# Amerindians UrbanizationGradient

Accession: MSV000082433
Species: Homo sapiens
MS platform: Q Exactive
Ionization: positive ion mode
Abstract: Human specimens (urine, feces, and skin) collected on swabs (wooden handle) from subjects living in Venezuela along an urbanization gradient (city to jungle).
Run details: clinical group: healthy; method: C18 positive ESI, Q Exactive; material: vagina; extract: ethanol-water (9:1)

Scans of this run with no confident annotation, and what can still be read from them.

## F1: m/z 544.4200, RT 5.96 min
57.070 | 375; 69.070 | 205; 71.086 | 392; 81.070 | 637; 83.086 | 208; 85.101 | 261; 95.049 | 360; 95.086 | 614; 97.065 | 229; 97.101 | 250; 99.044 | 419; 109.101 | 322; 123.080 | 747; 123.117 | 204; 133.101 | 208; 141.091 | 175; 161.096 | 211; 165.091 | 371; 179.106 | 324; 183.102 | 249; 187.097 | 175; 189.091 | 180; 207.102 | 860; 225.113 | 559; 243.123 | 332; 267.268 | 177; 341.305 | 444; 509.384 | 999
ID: Likely formula C30H54O7 ([M+NH4]+, ion C30H58NO7+).
Fragment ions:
  57.070 C4H9+
  69.070 C5H9+
  71.086 C5H11+
  81.070 C6H9+
  83.086 C6H11+
  85.101 C6H13+
  95.049 C6H7O+
  95.086 C7H11+
  97.065 C6H9O+
  97.101 C7H13+
  99.044 C5H7O2+
  109.101 C8H13+
  123.117 C9H15+
  141.091 C8H13O2+
  161.096 C11H13O+
  165.091 C10H13O2+
  179.106 C11H15O2+
  183.102 C10H15O3+
  187.097 C9H15O4+
  189.091 C12H13O2+
  207.102 C12H15O3+
  225.113 C12H17O4+
  243.123 C12H19O5+
  267.268 C18H35O+
  341.305 C21H41O3+
  509.384 C30H53O6+ loss of H2O + NH3

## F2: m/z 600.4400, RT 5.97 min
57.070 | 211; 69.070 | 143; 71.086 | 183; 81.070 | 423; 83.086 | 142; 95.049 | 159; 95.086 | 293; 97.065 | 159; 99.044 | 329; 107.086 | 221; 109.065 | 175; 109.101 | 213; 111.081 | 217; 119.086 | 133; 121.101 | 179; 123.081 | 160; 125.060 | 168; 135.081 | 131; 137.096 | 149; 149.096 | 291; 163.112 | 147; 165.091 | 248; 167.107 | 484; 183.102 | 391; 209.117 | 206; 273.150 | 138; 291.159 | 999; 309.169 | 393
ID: Fragments with one fitting formula: 163.112 C11H15O+, 149.096 C10H13O+, 137.096 C9H13O+, 125.060 C7H9O2+, 119.086 C9H11+, 111.081 C7H11O+, 109.101 C8H13+, 107.086 C8H11+, 97.065 C6H9O+, 95.086 C7H11+, 95.049 C6H7O+, 83.086 C6H11+, 81.070 C6H9+, 71.086 C5H11+, 69.070 C5H9+, 57.070 C4H9+. Formula candidates: C33H63NO6P+ (100% of fragment height). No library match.

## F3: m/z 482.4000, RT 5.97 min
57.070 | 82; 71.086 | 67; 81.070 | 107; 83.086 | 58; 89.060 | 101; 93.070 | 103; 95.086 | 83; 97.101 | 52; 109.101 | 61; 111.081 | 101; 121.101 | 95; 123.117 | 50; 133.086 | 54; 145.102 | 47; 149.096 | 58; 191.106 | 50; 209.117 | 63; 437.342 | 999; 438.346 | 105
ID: Tentative composition C32H52NO2+. Another ion of the same compound would help confirm this.
Fragment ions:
  57.070 C4H9+
  71.086 C5H11+
  81.070 C6H9+
  83.086 C6H11+
  93.070 C7H9+
  95.086 C7H11+
  97.101 C7H13+
  109.101 C8H13+
  111.081 C7H11O+
  123.117 C9H15+
  145.102 C11H13+
  149.096 C10H13O+
  191.106 C12H15O2+
  437.342 C30H45O2+ loss of C2H7N

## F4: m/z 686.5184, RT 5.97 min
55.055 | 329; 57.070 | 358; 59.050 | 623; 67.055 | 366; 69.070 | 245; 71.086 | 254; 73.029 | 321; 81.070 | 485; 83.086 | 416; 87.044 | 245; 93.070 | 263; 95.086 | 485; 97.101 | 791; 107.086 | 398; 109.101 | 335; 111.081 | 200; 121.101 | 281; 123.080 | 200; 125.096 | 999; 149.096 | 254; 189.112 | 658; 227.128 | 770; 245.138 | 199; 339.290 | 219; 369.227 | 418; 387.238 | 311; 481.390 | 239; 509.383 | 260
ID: Tentative composition C38H72NO9+.
Fragment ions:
  55.055 C4H7+
  57.070 C4H9+
  59.050 C3H7O+
  67.055 C5H7+
  69.070 C5H9+
  71.086 C5H11+
  73.029 C3H5O2+
  81.070 C6H9+
  83.086 C6H11+
  87.044 C4H7O2+
  93.070 C7H9+
  95.086 C7H11+
  97.101 C7H13+
  107.086 C8H11+
  109.101 C8H13+
  111.081 C7H11O+
  149.096 C10H13O+
  189.112 C9H17O4+
  227.128 C12H19O4+
  245.138 C12H21O5+
  339.290 C21H39O3+
  369.227 C20H33O6+
  387.238 C20H35O7+
  481.390 C29H53O5+
  509.383 C30H53O6+

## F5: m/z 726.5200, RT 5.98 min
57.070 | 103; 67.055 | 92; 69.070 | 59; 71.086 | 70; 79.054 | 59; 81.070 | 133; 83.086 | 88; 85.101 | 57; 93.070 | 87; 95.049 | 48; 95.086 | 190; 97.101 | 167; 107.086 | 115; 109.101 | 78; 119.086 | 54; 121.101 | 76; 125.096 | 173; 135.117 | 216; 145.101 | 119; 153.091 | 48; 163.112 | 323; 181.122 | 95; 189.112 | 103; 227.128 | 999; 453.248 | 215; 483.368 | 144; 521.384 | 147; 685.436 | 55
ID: Likely formula C40H68O10 ([M+NH4]+, ion C40H72NO10+).
Fragment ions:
  57.070 C4H9+
  67.055 C5H7+
  69.070 C5H9+
  71.086 C5H11+
  79.054 C6H7+
  81.070 C6H9+
  83.086 C6H11+
  85.101 C6H13+
  93.070 C7H9+
  95.049 C6H7O+
  95.086 C7H11+
  97.101 C7H13+
  107.086 C8H11+
  109.101 C8H13+
  119.086 C9H11+
  135.117 C10H15+
  145.101 C11H13+
  153.091 C9H13O2+
  163.112 C11H15O+
  181.122 C11H17O2+
  189.112 C9H17O4+
  227.128 C12H19O4+
  453.248 C24H37O8+
  483.368 C28H51O6+
  521.384 C31H53O6+

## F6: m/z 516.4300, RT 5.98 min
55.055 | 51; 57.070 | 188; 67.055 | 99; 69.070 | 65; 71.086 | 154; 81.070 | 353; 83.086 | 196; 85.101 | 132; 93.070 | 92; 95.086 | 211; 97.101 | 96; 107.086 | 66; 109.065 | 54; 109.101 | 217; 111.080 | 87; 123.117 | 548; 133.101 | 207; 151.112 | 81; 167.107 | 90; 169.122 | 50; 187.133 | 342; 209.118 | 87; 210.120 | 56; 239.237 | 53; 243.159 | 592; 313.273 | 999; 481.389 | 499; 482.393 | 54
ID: Fragments with one fitting formula: 151.112 C10H15O+, 123.117 C9H15+, 109.101 C8H13+, 107.086 C8H11+, 97.101 C7H13+, 95.086 C7H11+, 93.070 C7H9+, 85.101 C6H13+, 83.086 C6H11+, 81.070 C6H9+, 71.086 C5H11+, 69.070 C5H9+, 67.055 C5H7+, 57.070 C4H9+, 55.055 C4H7+. No confident formula. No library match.

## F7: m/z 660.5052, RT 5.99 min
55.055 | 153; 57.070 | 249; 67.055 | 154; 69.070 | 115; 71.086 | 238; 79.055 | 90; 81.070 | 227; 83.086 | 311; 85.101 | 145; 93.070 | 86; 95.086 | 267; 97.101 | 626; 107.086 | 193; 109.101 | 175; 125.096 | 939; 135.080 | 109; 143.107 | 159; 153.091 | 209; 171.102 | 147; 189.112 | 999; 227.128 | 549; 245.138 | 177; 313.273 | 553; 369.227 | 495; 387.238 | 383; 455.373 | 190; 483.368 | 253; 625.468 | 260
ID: Tentative composition C36H70NO9+.
Fragment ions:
  55.055 C4H7+
  57.070 C4H9+
  67.055 C5H7+
  69.070 C5H9+
  71.086 C5H11+
  79.055 C6H7+
  81.070 C6H9+
  83.086 C6H11+
  85.101 C6H13+
  93.070 C7H9+
  95.086 C7H11+
  97.101 C7H13+
  107.086 C8H11+
  109.101 C8H13+
  143.107 C8H15O2+
  153.091 C9H13O2+
  171.102 C9H15O3+
  189.112 C9H17O4+
  227.128 C12H19O4+
  245.138 C12H21O5+
  313.273 C19H37O3+
  387.238 C20H35O7+
  455.373 C27H51O5+
  483.368 C28H51O6+
  625.468 C36H65O8+ loss of H2O + NH3

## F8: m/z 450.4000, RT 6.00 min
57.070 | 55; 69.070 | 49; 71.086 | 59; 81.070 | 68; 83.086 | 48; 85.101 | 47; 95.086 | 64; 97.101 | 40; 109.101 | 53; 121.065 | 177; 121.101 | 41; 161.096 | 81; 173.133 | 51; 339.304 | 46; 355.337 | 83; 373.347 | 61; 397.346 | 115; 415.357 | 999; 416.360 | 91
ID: Fragments with one fitting formula: 173.133 C13H17+, 121.065 C8H9O+, 109.101 C8H13+, 95.086 C7H11+, 81.070 C6H9+, 71.086 C5H11+, 57.070 C4H9+. No confident formula. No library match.

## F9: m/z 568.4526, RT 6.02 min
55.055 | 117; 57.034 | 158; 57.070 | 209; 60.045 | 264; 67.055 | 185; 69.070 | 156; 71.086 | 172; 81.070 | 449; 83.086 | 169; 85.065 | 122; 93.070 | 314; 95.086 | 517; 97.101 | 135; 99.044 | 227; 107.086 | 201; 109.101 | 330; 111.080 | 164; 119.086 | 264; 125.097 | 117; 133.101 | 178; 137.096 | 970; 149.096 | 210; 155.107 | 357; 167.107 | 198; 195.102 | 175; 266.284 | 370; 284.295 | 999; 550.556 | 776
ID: Fragments with one fitting formula: 119.086 C9H11+, 109.101 C8H13+, 107.086 C8H11+, 99.044 C5H7O2+, 97.101 C7H13+, 95.086 C7H11+, 93.070 C7H9+, 85.065 C5H9O+, 83.086 C6H11+, 81.070 C6H9+, 71.086 C5H11+, 69.070 C5H9+, 67.055 C5H7+, 60.045 C2H6NO+, 57.070 C4H9+, 57.034 C3H5O+, 55.055 C4H7+. No confident formula. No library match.

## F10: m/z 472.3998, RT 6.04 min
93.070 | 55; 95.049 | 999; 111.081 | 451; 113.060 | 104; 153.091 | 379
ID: Likely formula C27H50O5 ([M+NH4]+, ion C27H54NO5+). A better scan would help confirm this.
Fragment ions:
  93.070 C7H9+
  95.049 C6H7O+
  111.081 C7H11O+
  113.060 C6H9O2+
  153.091 C9H13O2+

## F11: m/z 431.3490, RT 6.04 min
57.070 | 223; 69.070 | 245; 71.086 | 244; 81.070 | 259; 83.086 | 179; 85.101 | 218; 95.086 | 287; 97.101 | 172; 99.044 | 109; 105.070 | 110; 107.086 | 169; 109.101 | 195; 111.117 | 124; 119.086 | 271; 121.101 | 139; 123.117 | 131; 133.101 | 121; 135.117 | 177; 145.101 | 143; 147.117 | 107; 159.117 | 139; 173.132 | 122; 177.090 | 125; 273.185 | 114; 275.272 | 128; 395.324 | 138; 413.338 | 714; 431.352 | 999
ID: Likely formula C28H46O3 ([M+H]+, ion C28H47O3+).
Fragment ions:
  57.070 C4H9+
  69.070 C5H9+
  71.086 C5H11+
  81.070 C6H9+
  83.086 C6H11+
  85.101 C6H13+
  95.086 C7H11+
  97.101 C7H13+
  99.044 C5H7O2+
  105.070 C8H9+
  107.086 C8H11+
  109.101 C8H13+
  111.117 C8H15+
  119.086 C9H11+
  123.117 C9H15+
  135.117 C10H15+
  145.101 C11H13+
  147.117 C11H15+
  159.117 C12H15+
  173.132 C13H17+
  177.090 C11H13O2+
  273.185 C18H25O2+
  431.352 C28H47O3+ precursor

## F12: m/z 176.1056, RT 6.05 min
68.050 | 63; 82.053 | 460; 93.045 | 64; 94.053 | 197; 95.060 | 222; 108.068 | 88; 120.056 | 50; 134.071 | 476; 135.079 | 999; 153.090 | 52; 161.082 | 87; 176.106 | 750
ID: Tentative composition C9H15NNaO+. Another ion of the same compound would help confirm this.

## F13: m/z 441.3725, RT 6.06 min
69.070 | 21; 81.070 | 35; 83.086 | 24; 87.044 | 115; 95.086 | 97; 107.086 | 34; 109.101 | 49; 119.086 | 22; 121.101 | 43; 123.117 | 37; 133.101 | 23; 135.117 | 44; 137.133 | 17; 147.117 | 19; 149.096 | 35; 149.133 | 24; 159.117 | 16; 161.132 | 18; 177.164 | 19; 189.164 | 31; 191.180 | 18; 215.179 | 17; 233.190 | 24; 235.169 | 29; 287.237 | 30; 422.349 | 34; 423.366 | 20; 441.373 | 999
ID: [M+H]+ of C30H48O2; probably 11-oxo-alpha-amyrin, CC1CCC2(C)CCC3(C)C(=CC(=O)C4C5(C)CCC(O)C(C)(C)C5CCC43C)C2C1C or a near isomer.
Fragment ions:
  69.070 C5H9+
  81.070 C6H9+
  83.086 C6H11+
  87.044 C4H7O2+
  95.086 C7H11+
  107.086 C8H11+
  109.101 C8H13+
  119.086 C9H11+
  123.117 C9H15+
  135.117 C10H15+
  137.133 C10H17+
  147.117 C11H15+
  149.096 C10H13O+
  149.133 C11H17+
  159.117 C12H15+
  161.132 C12H17+
  177.164 C13H21+
  189.164 C14H21+
  191.180 C14H23+
  215.179 C16H23+
  233.190 C16H25O+
  235.169 C15H23O2+
  287.237 C20H31O+
  441.373 C30H49O2+ precursor
Candidates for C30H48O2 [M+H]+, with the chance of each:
  11-oxo-beta-amyrin, CC1(C)CCC2(C)CCC3(C)C(=CC(=O)C4C5(C)CCC(O)C(C)(C)C5CCC43C)C2C1 (0.28)
  11-oxo-alpha-amyrin, CC1CCC2(C)CCC3(C)C(=CC(=O)C4C5(C)CCC(O)C(C)(C)C5CCC43C)C2C1C (0.17)
  none of these (0.55)

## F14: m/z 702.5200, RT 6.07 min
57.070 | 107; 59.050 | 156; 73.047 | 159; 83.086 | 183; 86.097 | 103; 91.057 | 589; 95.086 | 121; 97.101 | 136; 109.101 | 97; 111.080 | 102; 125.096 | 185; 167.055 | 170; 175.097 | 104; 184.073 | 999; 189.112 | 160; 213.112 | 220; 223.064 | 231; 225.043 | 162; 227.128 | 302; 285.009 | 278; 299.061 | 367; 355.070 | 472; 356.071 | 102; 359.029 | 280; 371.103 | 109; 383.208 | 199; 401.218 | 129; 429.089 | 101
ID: Fragments with one fitting formula: 109.101 C8H13+, 97.101 C7H13+, 95.086 C7H11+, 86.097 C5H12N+, 83.086 C6H11+, 59.050 C3H7O+, 57.070 C4H9+. No confident formula. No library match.

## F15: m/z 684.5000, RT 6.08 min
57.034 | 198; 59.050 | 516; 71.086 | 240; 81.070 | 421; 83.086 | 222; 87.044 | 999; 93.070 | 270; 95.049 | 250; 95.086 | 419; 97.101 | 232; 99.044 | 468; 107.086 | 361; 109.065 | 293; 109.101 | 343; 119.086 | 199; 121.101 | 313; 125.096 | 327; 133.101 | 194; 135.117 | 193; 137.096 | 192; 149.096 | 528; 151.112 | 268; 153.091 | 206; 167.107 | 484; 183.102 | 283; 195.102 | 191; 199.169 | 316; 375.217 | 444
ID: Fragments with one fitting formula: 149.096 C10H13O+, 135.117 C10H15+, 119.086 C9H11+, 109.101 C8H13+, 109.065 C7H9O+, 107.086 C8H11+, 97.101 C7H13+, 95.086 C7H11+, 93.070 C7H9+, 87.044 C4H7O2+, 83.086 C6H11+, 81.070 C6H9+, 71.086 C5H11+, 59.050 C3H7O+, 57.034 C3H5O+. Formula candidates: C45H66NO4+ (95% of fragment height). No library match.

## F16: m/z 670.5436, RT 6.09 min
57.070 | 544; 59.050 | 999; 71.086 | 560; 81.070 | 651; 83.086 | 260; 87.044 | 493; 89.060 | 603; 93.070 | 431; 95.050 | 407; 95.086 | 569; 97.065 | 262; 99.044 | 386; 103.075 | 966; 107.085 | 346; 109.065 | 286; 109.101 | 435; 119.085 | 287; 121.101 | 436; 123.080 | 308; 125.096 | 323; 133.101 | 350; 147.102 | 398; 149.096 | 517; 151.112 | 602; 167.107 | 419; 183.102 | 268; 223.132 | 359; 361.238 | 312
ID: Likely formula C35H72O10 ([M+NH4]+, ion C35H76NO10+). A better scan would help confirm this.
Fragment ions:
  57.070 C4H9+
  59.050 C3H7O+
  71.086 C5H11+
  81.070 C6H9+
  83.086 C6H11+
  87.044 C4H7O2+
  93.070 C7H9+
  95.050 C6H7O+
  95.086 C7H11+
  97.065 C6H9O+
  99.044 C5H7O2+
  103.075 C5H11O2+
  107.085 C8H11+
  109.065 C7H9O+
  109.101 C8H13+
  119.085 C9H11+
  147.102 C7H15O3+
  149.096 C10H13O+
  151.112 C10H15O+
  167.107 C10H15O2+
  183.102 C10H15O3+
  223.132 C13H19O3+
  361.238 C22H33O4+
Candidates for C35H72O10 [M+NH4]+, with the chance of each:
  CCCCCCCCCCCCOCC(C)OCC(C)OCC(C)OCC(C)OCC(C)OCCOCCOCCOCCO (0.39)
  none of these (0.61)

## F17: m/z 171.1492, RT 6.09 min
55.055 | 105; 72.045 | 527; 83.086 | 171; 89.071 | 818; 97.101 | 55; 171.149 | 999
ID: Likely formula C9H18N2O ([M+H]+, ion C9H19N2O+).
Fragment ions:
  55.055 C4H7+
  72.045 C3H6NO+ loss of C6H13N
  83.086 C6H11+ loss of C3H8N2O
  89.071 C3H9N2O+ loss of C6H10
  97.101 C7H13+ loss of C2H6N2O
  171.149 C9H19N2O+ precursor
Candidates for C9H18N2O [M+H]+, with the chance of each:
  3-Cyclohexyl-1,1-dimethylurea, CN(C)C(=O)NC1CCCCC1 (0.28)
  none of these (0.72)

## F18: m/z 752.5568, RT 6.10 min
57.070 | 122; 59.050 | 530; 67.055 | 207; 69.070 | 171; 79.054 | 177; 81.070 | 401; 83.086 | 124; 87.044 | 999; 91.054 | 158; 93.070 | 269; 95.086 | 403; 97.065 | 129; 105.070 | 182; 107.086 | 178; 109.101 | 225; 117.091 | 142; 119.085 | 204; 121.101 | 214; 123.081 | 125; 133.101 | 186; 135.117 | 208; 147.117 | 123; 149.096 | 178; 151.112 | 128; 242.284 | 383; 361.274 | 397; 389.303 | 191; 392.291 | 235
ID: Tentative composition C43H79NO7P+. Class: Glycerophospholipids. A better scan would help confirm this.
Fragment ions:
  57.070 C4H9+
  59.050 C3H7O+
  67.055 C5H7+
  69.070 C5H9+
  79.054 C6H7+
  81.070 C6H9+
  83.086 C6H11+
  87.044 C4H7O2+
  91.054 C7H7+
  93.070 C7H9+
  95.086 C7H11+
  97.065 C6H9O+
  105.070 C8H9+
  107.086 C8H11+
  109.101 C8H13+
  117.091 C6H13O2+
  119.085 C9H11+
  135.117 C10H15+
  147.117 C11H15+
  149.096 C10H13O+
  151.112 C10H15O+
  242.284 C16H36N+
  361.274 C23H37O3+
  392.291 C20H43NO4P+

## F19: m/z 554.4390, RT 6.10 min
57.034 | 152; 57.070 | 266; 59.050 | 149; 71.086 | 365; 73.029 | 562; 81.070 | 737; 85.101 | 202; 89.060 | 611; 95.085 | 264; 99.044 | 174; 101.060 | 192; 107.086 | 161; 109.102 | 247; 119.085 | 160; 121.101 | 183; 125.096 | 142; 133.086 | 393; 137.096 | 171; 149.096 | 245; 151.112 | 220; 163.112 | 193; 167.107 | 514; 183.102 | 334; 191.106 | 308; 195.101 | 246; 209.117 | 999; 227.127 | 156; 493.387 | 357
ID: Tentative composition C32H60NO6+. Another ion of the same compound would help confirm this.
Fragment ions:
  57.034 C3H5O+
  57.070 C4H9+
  59.050 C3H7O+
  71.086 C5H11+
  73.029 C3H5O2+
  81.070 C6H9+
  85.101 C6H13+
  95.085 C7H11+
  99.044 C5H7O2+
  101.060 C5H9O2+
  107.086 C8H11+
  109.102 C8H13+
  119.085 C9H11+
  137.096 C9H13O+
  149.096 C10H13O+
  151.112 C10H15O+
  163.112 C11H15O+
  167.107 C10H15O2+
  183.102 C10H15O3+
  191.106 C12H15O2+
  195.101 C11H15O3+
  209.117 C12H17O3+
  227.127 C12H19O4+
  493.387 C30H53O5+ loss of C2H7NO
